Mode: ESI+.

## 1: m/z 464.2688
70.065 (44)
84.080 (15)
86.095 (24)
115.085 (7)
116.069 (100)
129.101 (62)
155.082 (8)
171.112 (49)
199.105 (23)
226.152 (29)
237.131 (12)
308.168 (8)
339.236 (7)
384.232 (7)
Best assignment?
By mass alone: 116.069 C5H10NO2+, 115.085 C5H11N2O+, 86.095 C5H12N+, 84.080 C5H10N+, 70.065 C4H8N+. Formula: undetermined. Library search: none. Retention 3.3 min.

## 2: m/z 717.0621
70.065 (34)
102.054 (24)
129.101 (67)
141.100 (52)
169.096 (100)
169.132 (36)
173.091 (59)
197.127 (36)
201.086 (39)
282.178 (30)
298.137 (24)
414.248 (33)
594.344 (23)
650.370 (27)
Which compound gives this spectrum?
By mass alone: 102.054 C4H8NO2+, 70.065 C4H8N+. Formula: undetermined. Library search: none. Retention 3.3 min.

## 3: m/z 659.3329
70.065 (6) "C4H8N+"
169.096 (3)
171.111 (4) "C8H15N2O2+"
217.132 (21) "C13H17N2O+"
218.135 (3)
245.112 (100)
246.115 (12)
268.163 (10)
387.235 (3)
392.178 (6)
415.231 (3)
489.230 (18)
490.233 (5)
659.334 (4) "precursor"
Which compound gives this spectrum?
[M+H]+ of C32H46N6O9; probably CC(NC(=O)C(N)C(C)C)C(=O)N1CCCC1C(=O)NC(Cc1ccccc1)C(=O)N1CCCC1C(=O)NC(CCC(=O)O)C(=O)O or a near isomer. Likely class: Carboxylic acids and derivatives. Confidence 0.80. Retention 3.3 min.
Chance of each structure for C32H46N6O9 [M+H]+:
  80% CC(NC(=O)C(N)C(C)C)C(=O)N1CCCC1C(=O)NC(Cc1ccccc1)C(=O)N1CCCC1C(=O)NC(CCC(=O)O)C(=O)O
  20% other

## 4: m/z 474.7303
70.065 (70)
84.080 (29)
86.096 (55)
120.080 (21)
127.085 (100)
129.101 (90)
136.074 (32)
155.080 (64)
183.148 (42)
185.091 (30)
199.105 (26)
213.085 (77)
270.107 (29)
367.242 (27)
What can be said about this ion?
By mass alone: 86.096 C5H12N+, 84.080 C5H10N+, 70.065 C4H8N+. Formula: undetermined. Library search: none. Retention 3.3 min.

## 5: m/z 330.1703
70.064 (100) "C4H8N+"
72.081 (32) "C4H10N+"
84.042 (14) "C4H6NO+"
120.080 (69) "C8H10N+"
141.102 (48)
143.117 (41)
145.048 (36) "C6H9O4+ (loss of C13H15N)"
169.095 (36)
171.112 (40)
202.105 (51) "C9H16NO4+ (loss of C10H8)"
216.121 (15) "C10H18NO4+ (loss of C9H6)"
217.132 (86)
227.101 (17)
245.114 (62) "C15H17O3+ (loss of C4H7NO)"
What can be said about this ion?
[M+H]+ of C19H23NO4; best candidate, uncertain: Reticuline, COc1ccc(CC2c3cc(O)c(OC)cc3CCN2C)cc1O. A better scan would help confirm this. Confidence 0.53. Retention 3.3 min.
Chance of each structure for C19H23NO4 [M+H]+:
  53% Reticuline, COc1ccc(CC2c3cc(O)c(OC)cc3CCN2C)cc1O
  3% COc1ccc(CC2c3cc(OC)c(O)cc3CCN2C)cc1O
  44% other

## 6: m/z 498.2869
70.065 (40) "C4H8N+"
84.081 (27) "C5H10N+"
86.096 (29) "C5H12N+"
110.070 (17)
116.070 (41) "C5H10NO2+"
129.101 (100)
130.085 (20) "C6H12NO2+"
141.102 (33)
169.097 (30)
169.132 (17)
199.107 (19)
226.154 (43)
227.102 (25)
268.164 (15)
Annotation?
Ion formula probably C20H45NNaO11+. Another ion of the same compound would help confirm this. Confidence 0.80. Retention 3.3 min.

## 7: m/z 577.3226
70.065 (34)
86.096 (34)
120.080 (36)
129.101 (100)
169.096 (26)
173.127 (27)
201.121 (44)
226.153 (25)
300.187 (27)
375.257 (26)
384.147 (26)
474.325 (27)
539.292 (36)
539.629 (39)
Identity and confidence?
By mass alone: 86.096 C5H12N+, 70.065 C4H8N+. Formula: undetermined. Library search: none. Retention 3.3 min.

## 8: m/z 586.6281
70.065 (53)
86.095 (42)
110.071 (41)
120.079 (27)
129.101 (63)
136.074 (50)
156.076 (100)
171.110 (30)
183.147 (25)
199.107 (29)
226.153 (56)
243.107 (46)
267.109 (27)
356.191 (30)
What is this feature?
By mass alone: 86.095 C5H12N+, 70.065 C4H8N+. Formula: undetermined. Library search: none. Retention 3.3 min.

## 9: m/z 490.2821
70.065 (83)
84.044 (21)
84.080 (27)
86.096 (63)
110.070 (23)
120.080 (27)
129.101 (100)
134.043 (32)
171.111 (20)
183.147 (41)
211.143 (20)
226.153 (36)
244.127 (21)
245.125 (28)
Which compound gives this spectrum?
By mass alone: 86.096 C5H12N+, 84.080 C5H10N+, 70.065 C4H8N+. Formula: undetermined. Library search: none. Retention 3.3 min.

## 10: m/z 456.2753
70.065 (38) "C4H8N+"
86.095 (18) "C5H12N+"
116.069 (21) "C5H10NO2+"
120.079 (9) "C8H10N+"
126.054 (9) "C6H8NO2+"
129.101 (29) "C6H13N2O+"
169.132 (41) "C9H17N2O+"
187.142 (16) "C9H19N2O2+"
197.126 (30) "C10H17N2O2+"
200.137 (24) "C9H18N3O2+"
226.151 (9)
263.136 (100)
360.186 (76)
361.189 (10)
Annotation?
Ion C21H38N5O6+, likely [M+H]+ of C21H37N5O6; structure open. Confidence 0.75. Retention 3.4 min.

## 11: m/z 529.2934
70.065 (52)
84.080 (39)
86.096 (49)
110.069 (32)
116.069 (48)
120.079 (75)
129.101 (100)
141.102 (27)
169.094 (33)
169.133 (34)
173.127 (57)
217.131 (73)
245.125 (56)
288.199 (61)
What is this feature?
By mass alone: 116.069 C5H10NO2+, 86.096 C5H12N+, 84.080 C5H10N+, 70.065 C4H8N+. Formula: undetermined. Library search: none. Retention 3.4 min.

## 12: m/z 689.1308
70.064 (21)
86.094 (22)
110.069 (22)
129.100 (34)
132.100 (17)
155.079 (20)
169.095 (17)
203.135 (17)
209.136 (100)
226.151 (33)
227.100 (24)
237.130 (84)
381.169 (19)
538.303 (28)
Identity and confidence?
By mass alone: 86.094 C5H12N+, 70.064 C4H8N+. Formula: undetermined. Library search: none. Retention 3.4 min.

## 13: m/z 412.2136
70.064 (14)
84.080 (13)
120.079 (100)
121.082 (13)
129.100 (34)
130.085 (10)
147.111 (13)
199.104 (28)
201.120 (17)
204.132 (31)
227.099 (33)
326.168 (11)
338.682 (14)
351.197 (14) "C16H31O8+ (loss of CH3NO2)"
Which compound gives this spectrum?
Ion formula probably C17H34NO10+. A better scan would help confirm this. Confidence 0.64. Retention 3.4 min.

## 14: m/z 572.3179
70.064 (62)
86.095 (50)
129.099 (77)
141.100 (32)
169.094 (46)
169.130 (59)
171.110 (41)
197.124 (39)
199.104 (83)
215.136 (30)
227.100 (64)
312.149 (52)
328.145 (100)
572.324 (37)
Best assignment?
By mass alone: 86.095 C5H12N+, 70.064 C4H8N+. Formula: undetermined. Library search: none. Retention 3.4 min.

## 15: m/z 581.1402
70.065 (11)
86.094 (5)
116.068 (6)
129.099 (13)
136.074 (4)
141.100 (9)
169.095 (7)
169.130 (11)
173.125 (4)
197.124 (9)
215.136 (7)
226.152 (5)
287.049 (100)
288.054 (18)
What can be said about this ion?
By mass alone: 116.068 C5H10NO2+, 70.065 C4H8N+. Formula: undetermined. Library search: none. Retention 3.4 min.

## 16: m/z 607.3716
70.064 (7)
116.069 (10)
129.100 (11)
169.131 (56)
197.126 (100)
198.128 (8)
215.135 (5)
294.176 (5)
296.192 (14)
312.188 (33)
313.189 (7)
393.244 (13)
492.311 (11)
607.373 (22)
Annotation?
By mass alone: 116.069 C5H10NO2+, 70.064 C4H8N+. Formula: undetermined. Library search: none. Retention 3.4 min.

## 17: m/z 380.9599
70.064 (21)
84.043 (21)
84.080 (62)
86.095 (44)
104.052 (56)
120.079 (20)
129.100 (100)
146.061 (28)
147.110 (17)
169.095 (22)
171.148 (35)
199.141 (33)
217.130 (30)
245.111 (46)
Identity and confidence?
By mass alone: 147.110 C6H15N2O2+, 86.095 C5H12N+, 84.080 C5H10N+, 70.064 C4H8N+. Formula: undetermined. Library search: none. Retention 3.4 min.

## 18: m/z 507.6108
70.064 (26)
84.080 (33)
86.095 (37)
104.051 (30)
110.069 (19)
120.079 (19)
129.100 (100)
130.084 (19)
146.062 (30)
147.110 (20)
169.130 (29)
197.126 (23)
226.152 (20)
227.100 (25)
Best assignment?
By mass alone: 147.110 C6H15N2O2+, 86.095 C5H12N+, 84.080 C5H10N+, 70.064 C4H8N+. Formula: undetermined. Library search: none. Retention 3.4 min.

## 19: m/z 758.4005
169.096 (7) "C8H13N2O2+"
199.142 (11) "C10H19N2O2+"
217.131 (14) "C13H17N2O+"
245.111 (100)
246.115 (12)
270.179 (8) "C13H24N3O3+"
316.163 (8)
367.231 (6)
392.178 (8)
489.230 (38)
490.233 (10)
514.297 (9)
560.266 (14)
758.401 (16) "precursor"
Annotation?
Ion C37H56N7O10+, likely [M+H]+ of C37H55N7O10; structure open. A better scan would help confirm this. Confidence 0.74. Retention 3.5 min.

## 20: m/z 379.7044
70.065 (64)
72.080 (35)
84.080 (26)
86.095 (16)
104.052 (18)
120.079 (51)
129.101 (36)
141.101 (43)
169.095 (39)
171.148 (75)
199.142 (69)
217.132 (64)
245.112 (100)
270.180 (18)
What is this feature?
By mass alone: 86.095 C5H12N+, 84.080 C5H10N+, 72.080 C4H10N+, 70.065 C4H8N+. Formula: undetermined. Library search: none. Retention 3.5 min.

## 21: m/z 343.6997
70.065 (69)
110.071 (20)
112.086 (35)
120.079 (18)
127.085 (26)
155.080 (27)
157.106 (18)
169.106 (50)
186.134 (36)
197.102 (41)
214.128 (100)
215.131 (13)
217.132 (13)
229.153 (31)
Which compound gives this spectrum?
By mass alone: 70.065 C4H8N+. Formula: undetermined. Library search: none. Retention 3.5 min.

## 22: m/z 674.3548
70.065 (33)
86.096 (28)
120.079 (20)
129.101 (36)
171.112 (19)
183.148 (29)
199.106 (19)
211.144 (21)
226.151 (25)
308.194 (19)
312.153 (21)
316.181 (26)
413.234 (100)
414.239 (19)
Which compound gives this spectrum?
By mass alone: 86.096 C5H12N+, 70.065 C4H8N+. Formula: undetermined. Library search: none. Retention 3.5 min.

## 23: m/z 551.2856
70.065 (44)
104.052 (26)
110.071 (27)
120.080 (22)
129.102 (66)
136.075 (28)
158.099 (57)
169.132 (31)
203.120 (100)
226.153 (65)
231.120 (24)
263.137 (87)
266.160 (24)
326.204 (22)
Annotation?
By mass alone: 70.065 C4H8N+. Formula: undetermined. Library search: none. Retention 3.5 min.

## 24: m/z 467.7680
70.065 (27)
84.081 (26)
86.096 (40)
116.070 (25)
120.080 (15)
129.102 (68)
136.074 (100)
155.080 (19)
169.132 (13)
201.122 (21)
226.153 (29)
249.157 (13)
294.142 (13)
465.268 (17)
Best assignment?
By mass alone: 116.070 C5H10NO2+, 86.096 C5H12N+, 84.081 C5H10N+, 70.065 C4H8N+. Formula: undetermined. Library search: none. Retention 3.5 min.

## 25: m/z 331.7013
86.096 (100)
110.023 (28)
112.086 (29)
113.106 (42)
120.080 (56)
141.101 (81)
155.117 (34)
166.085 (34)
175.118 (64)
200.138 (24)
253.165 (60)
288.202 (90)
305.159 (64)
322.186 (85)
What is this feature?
By mass alone: 113.106 C6H13N2+, 86.096 C5H12N+. Formula: undetermined. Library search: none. Retention 3.5 min.

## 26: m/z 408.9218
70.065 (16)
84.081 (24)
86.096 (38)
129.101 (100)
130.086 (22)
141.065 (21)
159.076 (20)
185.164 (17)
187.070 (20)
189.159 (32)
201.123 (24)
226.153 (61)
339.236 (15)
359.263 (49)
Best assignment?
By mass alone: 86.096 C5H12N+, 84.081 C5H10N+, 70.065 C4H8N+. Formula: undetermined. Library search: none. Retention 3.5 min.

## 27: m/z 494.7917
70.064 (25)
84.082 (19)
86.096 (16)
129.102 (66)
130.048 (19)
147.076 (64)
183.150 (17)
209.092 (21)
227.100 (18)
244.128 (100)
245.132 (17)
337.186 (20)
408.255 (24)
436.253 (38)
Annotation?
By mass alone: 86.096 C5H12N+, 84.082 C5H10N+, 70.064 C4H8N+. Formula: undetermined. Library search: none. Retention 3.5 min.

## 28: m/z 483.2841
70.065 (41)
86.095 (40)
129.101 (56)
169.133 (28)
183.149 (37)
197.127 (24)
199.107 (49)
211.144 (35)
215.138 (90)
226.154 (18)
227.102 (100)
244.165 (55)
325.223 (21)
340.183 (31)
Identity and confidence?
By mass alone: 86.095 C5H12N+, 70.065 C4H8N+. Formula: undetermined. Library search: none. Retention 3.6 min.

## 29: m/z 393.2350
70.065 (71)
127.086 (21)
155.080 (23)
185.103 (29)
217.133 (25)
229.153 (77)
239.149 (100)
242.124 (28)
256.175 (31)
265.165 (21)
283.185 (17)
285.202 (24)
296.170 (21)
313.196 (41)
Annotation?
By mass alone: 70.065 C4H8N+. Formula: undetermined. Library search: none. Retention 3.6 min.

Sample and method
Source given for the study: food metagenome
Acquired on: maXis
Preparation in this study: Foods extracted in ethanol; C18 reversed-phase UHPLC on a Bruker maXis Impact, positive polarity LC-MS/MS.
Extract: ethanol
Material: food
Method: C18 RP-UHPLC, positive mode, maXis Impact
Dose: 1x dilution
Title: FOOD Project - Plate 1
Keywords: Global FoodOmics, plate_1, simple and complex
